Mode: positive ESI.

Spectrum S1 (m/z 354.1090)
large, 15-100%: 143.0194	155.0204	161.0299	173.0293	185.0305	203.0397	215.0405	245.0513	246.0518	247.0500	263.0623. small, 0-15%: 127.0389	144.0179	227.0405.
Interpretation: Tentative formulas, best first: C16H18F2N3O2S+, score 0.86. The first would be C16H17F2N3O2S as [M+H]+. If C16H18F2N3O2S+: fragments: 263.0623 C13H9F2N2O2+, 245.0513 C13H7F2N2O+, 127.0389 C4H9F2S+. Elutes at 15 s.

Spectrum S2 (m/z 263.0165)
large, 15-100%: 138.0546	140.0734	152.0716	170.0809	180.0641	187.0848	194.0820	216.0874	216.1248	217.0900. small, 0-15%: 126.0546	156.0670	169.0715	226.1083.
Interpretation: Unassigned. Elutes at 18 s.

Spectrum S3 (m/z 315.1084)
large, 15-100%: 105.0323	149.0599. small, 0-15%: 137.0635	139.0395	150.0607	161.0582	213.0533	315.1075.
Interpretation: Small ions: 139.0395 C7H7O3+. Tentative formulas, best first: C15H15N4O4+, score 0.46. Elutes at 39 s.

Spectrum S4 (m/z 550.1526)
large, 15-100%: 374.1212 [C17H21NNaO7+]	550.1534 [C23H29NNaO13+ (precursor)]. small, 0-15%: 130.0639	131.0690	172.0776	173.0824	190.0844	199.0205 [C6H8NaO6+]	375.1258	376.1227	408.0876	522.1606.
Interpretation: Ion C23H29NNaO13+, likely [M+Na]+ of C23H29NO13; structure open. This ion alone may not settle the call. Confidence 0.86. Elutes at 115 s.

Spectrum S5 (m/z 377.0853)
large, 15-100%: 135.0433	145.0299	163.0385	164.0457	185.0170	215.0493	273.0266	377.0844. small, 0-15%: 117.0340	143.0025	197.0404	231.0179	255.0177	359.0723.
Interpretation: Composition C16H18NaO9+; not identified further. This ion alone may not settle the call. Elutes at 134 s.

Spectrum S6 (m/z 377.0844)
large, 15-100%: 135.0432 [C8H7O2+ (*C=Cc1ccc(O)c(O)c1)]	145.0266 [C7H6NaO2+]	163.0390 [C9H7O3+ caffeoyl acylium]	164.0432	215.0512	237.0090	359.0740 [C16H16NaO8+ (H2O lost)]	377.0850 [C16H18NaO9+ (precursor)]. small, 0-15%: 117.0359	185.0181	203.0287	218.9920	255.0203	375.2027.
Interpretation: [M+Na]+ of C16H18O9, probably Chlorogenic Acid, O=C(C=Cc1ccc(O)c(O)c1)OC1CC(O)(C(=O)O)CC(O)C1O. This ion alone may not settle the call. Confidence 0.81. Elutes at 183 s.

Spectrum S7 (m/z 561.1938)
large, 15-100%: 399.1415 [C20H24NaO7+]	561.1946 [C26H34NaO12+ (precursor)]. small, 0-15%: 131.0494 [C9H7O+]	175.0375 [C8H8NaO3+]	202.0588	345.1633	351.1052 [C15H20NaO8+]	352.1035	365.1175	381.1161 [C16H22NaO9+]	396.1951	400.1468	401.1121	401.1573 [C20H26NaO7+].
Interpretation: Composition C26H34NaO12+; not identified further. This scan alone may not settle the call. Confidence 0.92. Elutes at 202 s.
Possible structures for C26H34O12 [M+Na]+ (probability): 0.20 olivil 4-O-glucopyranoside, COc1cc(CC2(O)COC(c3ccc(OC4OC(CO)C(O)C(O)C4O)c(OC)c3)C2CO)ccc1O; 0.03 COc1cc(O)cc(CC2(O)COC(c3ccc(OC4OC(CO)C(O)C(O)C4O)c(OC)c3)C2CO)c1; 0.77 not listed

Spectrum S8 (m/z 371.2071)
large, 15-100%: 133.1010 [C10H13+]	145.0281 [C9H5O2+]	173.1320 [C13H17+]	177.0547 [C10H9O3+]	191.1414. small, 0-15%: 109.0660	117.0324	131.0854 [C10H11+]	134.1043	135.0806 [C9H11O+]	146.0294	149.0598 [C9H9O2+]	149.1302	178.0583.
Interpretation: Tentative composition C19H31O7+. This scan alone may not settle the call. Confidence 0.74. Elutes at 204 s.

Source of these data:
Source given for the study: food metagenome
MS platform: maXis
Preparation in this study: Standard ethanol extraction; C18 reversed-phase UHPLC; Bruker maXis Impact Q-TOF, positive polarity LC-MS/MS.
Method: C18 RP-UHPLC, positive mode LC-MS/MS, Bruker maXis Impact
Material: dill leaves
Extract: ethanol
Study: GFOP - Food - Plate2 fruit vegetable
Accession: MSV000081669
